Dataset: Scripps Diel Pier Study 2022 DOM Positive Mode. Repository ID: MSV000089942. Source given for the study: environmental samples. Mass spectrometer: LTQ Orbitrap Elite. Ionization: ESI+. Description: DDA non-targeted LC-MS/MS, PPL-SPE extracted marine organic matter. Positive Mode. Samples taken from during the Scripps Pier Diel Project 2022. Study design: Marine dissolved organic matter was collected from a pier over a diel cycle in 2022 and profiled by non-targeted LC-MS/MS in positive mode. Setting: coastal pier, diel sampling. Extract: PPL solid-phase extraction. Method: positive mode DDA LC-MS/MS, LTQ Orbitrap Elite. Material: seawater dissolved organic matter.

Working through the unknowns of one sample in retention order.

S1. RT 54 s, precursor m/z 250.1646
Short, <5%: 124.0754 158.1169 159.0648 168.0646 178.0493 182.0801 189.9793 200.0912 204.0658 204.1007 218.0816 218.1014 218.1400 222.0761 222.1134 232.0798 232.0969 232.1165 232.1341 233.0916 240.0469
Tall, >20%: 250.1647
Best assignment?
Tentative composition C11H24NO5+. This spectrum alone may not be enough to confirm it.

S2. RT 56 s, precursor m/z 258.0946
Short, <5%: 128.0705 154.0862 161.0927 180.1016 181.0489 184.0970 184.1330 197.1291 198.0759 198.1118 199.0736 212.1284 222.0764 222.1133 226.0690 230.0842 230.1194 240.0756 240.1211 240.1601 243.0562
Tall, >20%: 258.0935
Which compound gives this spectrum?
Losses from the precursor: CH4O to 226.0690. Small ions: 128.0705 C6H10NO2+.

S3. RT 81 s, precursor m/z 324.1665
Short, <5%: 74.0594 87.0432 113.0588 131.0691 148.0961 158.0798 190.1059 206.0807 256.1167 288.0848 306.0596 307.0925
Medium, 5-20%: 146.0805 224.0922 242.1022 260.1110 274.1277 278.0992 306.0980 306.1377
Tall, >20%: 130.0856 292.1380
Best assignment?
Small ions: 146.0805 C6H12NO3+, 130.0856 C6H12NO2+.
